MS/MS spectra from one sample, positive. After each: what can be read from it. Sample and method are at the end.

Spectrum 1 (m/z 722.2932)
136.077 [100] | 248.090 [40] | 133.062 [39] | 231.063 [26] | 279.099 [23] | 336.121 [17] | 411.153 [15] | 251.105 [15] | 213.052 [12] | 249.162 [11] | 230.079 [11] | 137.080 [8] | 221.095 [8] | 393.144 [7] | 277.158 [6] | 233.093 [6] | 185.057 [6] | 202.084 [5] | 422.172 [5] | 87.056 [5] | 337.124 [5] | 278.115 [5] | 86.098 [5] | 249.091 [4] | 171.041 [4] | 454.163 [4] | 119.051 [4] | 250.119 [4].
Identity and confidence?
Small ions: 136.077 C8H10NO+. Ranked ion formulas (unconfirmed): C40H45NNaO10+ (97% of fragment height). Elutes at 208 s.

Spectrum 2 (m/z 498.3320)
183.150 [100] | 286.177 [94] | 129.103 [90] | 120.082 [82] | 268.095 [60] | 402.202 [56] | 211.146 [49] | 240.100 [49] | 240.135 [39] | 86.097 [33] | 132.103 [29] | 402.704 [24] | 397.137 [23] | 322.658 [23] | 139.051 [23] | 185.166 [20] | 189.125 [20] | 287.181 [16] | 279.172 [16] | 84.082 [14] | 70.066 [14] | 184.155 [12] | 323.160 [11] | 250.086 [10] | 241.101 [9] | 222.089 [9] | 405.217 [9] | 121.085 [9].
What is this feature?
Small ions: 86.097 C5H12N+, 84.082 C5H10N+. Elutes at 206 s.

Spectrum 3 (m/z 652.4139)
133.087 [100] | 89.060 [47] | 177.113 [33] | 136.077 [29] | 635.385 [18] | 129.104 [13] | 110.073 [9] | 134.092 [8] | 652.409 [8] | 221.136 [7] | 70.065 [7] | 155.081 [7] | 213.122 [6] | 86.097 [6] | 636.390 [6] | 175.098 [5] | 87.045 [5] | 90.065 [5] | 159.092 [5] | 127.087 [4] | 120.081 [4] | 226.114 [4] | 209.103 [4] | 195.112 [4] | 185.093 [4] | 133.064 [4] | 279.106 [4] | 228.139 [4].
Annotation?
Tentatively HO-PEG14-OH, OCCOCCOCCOCCOCCOCCOCCOCCOCCOCCOCCOCCOCCOCCO (C28H58O15, [M+NH4]+). Likely class: Organooxygen compounds. (p = 0.66). Elutes at 222 s.
Annotated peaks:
  652.409 = C28H62NO15+ precursor
  635.385 = C28H59O15+ (loss of NH3)
  177.113 = C8H17O4+
  133.087 = C6H13O3+
  89.060 = C4H9O2+
  87.045 = C4H7O2+
Ranked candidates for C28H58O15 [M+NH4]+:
  66% HO-PEG14-OH, OCCOCCOCCOCCOCCOCCOCCOCCOCCOCCOCCOCCOCCOCCO
  34% something else

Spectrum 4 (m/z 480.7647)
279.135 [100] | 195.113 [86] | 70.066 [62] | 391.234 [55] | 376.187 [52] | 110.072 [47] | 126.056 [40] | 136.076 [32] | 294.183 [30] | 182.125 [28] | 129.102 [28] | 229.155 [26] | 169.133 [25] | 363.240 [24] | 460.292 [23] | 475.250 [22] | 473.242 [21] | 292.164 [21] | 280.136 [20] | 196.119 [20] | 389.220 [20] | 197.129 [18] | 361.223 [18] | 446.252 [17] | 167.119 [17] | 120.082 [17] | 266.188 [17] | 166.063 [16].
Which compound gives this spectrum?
Small ions: 136.076 C8H10NO+, 126.056 C6H8NO2+, 70.066 C4H8N+. Elutes at 204 s.

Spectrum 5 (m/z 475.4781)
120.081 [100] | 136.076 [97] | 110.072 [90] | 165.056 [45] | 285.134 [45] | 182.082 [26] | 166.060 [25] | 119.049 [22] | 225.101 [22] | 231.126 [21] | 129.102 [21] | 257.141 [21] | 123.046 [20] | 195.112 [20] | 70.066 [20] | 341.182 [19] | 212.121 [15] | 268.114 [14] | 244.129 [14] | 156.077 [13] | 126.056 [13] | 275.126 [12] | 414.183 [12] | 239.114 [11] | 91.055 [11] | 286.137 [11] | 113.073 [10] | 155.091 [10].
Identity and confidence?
Small ions: 136.076 C8H10NO+, 120.081 C8H10N+, 91.055 C7H7+. Elutes at 221 s.

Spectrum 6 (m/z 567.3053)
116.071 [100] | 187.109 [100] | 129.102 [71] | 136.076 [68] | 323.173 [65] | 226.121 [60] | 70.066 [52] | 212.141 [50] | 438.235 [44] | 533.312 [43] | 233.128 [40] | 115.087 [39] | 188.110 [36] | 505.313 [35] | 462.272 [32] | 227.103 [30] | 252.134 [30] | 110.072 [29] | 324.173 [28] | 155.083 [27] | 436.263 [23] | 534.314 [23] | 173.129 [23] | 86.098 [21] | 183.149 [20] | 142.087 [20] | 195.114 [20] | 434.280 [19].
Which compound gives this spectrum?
Small ions: 142.087 C7H12NO2+, 136.076 C8H10NO+, 116.071 C5H10NO2+, 115.087 C5H11N2O+. Elutes at 219 s.

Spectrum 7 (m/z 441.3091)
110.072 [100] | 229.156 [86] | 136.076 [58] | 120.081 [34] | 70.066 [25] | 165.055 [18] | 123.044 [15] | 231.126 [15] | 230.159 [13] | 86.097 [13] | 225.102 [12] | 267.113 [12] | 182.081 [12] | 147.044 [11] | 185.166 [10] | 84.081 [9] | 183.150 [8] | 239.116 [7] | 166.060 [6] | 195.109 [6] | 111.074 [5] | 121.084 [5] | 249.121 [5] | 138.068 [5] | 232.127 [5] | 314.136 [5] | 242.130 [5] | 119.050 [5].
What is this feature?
Ion C22H41N4O5+, likely [M+H]+ of C22H40N4O5; structure open. This scan alone may not settle the call. (p = 0.77). Elutes at 217 s.
Annotated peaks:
  231.126 = C14H17NO2+•
  229.156 = C11H21N2O3+
  225.102 = C14H13N2O+
  195.109 = C5H15N4O4+
  182.081 = C9H12NO3+
  165.055 = C9H9O3+
  147.044 = C9H7O2+
  136.076 = C8H10NO+
  123.044 = C7H7O2+
  120.081 = C8H10N+
  119.050 = C8H7O+
  110.072 = C5H8N3+
  86.097 = C5H12N+
  84.081 = C5H10N+

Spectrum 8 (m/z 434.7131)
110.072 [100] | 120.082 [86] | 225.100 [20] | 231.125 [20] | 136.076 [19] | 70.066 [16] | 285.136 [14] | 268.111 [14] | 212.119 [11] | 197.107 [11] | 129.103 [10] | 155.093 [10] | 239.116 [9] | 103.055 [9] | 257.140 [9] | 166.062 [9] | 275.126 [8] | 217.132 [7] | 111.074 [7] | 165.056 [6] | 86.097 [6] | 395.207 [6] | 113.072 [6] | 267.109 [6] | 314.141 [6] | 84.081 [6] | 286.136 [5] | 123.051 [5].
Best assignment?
Small ions: 136.076 C8H10NO+, 120.082 C8H10N+, 113.072 C5H9N2O+, 103.055 C8H7+, 86.097 C5H12N+, 84.081 C5H10N+, 70.066 C4H8N+. Elutes at 215 s.

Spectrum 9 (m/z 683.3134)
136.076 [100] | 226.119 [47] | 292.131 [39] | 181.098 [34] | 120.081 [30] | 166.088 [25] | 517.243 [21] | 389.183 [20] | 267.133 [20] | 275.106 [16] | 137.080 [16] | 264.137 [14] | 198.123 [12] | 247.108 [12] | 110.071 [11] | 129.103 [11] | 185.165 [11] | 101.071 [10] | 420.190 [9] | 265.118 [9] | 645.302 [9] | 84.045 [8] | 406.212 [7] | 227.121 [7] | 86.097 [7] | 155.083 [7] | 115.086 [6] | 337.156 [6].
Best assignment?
Small ions: 136.076 C8H10NO+, 120.081 C8H10N+, 115.086 C5H11N2O+, 101.071 C4H9N2O+, 86.097 C5H12N+. Elutes at 220 s.

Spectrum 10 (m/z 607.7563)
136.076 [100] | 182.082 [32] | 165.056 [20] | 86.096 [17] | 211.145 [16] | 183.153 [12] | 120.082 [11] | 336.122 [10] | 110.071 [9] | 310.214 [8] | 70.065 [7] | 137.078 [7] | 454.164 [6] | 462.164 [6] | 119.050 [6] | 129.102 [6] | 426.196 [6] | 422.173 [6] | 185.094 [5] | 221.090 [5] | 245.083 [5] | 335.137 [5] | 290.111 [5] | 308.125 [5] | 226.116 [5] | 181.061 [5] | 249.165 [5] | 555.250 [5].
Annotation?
Small ions: 136.076 C8H10NO+, 120.082 C8H10N+, 110.071 C5H8N3+, 86.096 C5H12N+, 70.065 C4H8N+. Elutes at 220 s.

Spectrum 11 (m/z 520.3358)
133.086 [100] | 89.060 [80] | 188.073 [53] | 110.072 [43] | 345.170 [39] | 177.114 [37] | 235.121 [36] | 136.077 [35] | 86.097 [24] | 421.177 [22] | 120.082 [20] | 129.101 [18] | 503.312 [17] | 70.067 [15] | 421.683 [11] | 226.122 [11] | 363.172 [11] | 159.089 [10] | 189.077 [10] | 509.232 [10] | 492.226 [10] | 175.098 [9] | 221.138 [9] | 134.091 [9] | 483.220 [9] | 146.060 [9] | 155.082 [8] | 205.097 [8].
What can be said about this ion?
Neutral losses: NH3 to 503.312. Small ions: 133.086 C6H13O3+, 120.082 C8H10N+, 89.060 C4H9O2+, 86.097 C5H12N+. Elutes at 208 s.

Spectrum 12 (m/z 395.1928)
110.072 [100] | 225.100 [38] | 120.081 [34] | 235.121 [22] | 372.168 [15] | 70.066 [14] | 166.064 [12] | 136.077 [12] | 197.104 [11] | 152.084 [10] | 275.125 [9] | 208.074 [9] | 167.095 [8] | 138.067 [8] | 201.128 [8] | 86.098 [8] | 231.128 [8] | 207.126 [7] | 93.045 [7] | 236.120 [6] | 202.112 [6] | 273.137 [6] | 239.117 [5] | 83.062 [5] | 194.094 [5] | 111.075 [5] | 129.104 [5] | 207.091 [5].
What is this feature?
Small ions: 120.081 C8H10N+, 93.045 C5H5N2+, 70.066 C4H8N+. Elutes at 209 s.

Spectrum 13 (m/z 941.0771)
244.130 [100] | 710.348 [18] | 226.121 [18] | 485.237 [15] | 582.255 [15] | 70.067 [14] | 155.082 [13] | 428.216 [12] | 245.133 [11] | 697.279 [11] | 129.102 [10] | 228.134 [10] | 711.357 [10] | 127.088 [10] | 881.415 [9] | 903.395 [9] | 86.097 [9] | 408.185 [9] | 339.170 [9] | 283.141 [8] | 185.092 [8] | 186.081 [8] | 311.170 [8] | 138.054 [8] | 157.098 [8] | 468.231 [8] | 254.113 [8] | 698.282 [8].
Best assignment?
Not annotated. Elutes at 218 s.

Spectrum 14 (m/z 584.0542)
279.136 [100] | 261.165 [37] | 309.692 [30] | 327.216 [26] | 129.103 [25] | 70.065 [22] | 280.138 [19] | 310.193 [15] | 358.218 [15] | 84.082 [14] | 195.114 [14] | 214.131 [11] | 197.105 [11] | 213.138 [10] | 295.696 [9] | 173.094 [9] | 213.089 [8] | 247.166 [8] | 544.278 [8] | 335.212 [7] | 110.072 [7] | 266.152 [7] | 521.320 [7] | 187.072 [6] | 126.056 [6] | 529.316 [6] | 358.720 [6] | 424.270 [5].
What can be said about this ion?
Small ions: 84.082 C5H10N+, 70.065 C4H8N+. Elutes at 206 s.

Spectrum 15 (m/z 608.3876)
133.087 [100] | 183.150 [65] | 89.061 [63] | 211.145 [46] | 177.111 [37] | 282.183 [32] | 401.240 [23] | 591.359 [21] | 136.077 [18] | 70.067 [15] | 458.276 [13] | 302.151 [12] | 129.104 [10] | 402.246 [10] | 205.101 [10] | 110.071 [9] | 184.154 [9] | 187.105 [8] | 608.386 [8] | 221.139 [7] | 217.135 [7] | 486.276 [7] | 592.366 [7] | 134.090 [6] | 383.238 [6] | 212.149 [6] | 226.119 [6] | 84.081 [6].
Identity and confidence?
Likely HO-PEG13-OH, OCCOCCOCCOCCOCCOCCOCCOCCOCCOCCOCCOCCOCCO (C26H54O14, [M+NH4]+). This scan alone may not settle the call. (p = 0.78). Elutes at 217 s.
Annotated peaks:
  608.386 = C26H58NO14+ precursor
  591.359 = C26H55O14+ (loss of NH3)
  401.240 = C17H37O10+
  302.151 = C18H22O4+•
  282.183 = C16H26O4+•
  221.139 = C10H21O5+ (*CCOCCOCCOCCOCCO)
  205.101 = C16H13+
  177.111 = C8H17O4+ (*CCOCCOCCOCCO)
  133.087 = C6H13O3+ (*CCOCCOCCO)
Ranked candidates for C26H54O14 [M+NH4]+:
  78% HO-PEG13-OH, OCCOCCOCCOCCOCCOCCOCCOCCOCCOCCOCCOCCOCCO
  22% something else

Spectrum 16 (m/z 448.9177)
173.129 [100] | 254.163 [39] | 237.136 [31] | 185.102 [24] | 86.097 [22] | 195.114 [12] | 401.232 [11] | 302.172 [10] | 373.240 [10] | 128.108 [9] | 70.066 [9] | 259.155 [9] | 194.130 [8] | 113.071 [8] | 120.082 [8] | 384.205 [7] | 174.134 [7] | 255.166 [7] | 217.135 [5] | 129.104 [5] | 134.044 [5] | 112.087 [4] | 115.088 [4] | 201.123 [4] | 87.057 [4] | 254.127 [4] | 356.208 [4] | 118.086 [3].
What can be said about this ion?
Small ions: 128.108 C7H14NO+, 113.071 C5H9N2O+, 86.097 C5H12N+. Elutes at 224 s.

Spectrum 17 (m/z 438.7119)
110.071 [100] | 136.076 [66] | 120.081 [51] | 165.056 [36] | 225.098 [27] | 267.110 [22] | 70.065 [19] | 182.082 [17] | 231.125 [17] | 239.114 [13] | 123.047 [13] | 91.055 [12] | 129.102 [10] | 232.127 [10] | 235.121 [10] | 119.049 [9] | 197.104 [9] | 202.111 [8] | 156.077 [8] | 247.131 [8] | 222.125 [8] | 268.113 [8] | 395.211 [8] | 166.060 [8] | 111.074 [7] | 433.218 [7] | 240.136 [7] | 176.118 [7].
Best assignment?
Small ions: 136.076 C8H10NO+, 120.081 C8H10N+, 91.055 C7H7+, 70.065 C4H8N+. Elutes at 219 s.

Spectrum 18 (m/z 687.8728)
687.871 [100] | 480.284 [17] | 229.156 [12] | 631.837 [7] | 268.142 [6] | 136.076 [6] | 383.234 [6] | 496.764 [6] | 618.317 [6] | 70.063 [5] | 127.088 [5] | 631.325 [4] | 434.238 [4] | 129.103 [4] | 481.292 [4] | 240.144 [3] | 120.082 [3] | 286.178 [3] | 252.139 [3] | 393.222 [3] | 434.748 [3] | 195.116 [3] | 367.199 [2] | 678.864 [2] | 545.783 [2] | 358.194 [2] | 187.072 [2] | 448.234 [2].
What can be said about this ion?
Small ions: 136.076 C8H10NO+. Elutes at 211 s.

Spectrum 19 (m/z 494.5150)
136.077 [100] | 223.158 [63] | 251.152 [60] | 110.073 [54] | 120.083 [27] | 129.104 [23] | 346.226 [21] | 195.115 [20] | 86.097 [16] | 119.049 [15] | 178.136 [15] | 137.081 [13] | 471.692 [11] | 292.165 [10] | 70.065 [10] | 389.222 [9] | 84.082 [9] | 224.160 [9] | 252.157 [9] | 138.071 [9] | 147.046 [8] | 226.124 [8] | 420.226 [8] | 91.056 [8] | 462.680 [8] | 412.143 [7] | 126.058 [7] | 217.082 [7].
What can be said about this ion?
Small ions: 136.077 C8H10NO+, 86.097 C5H12N+, 70.065 C4H8N+. Elutes at 209 s.

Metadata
Source: Homo sapiens
MS platform: maXis
Time: time point 3
Material: saliva
Extract: methanol
Title: SEED - Saliva Metabolomics
MassIVE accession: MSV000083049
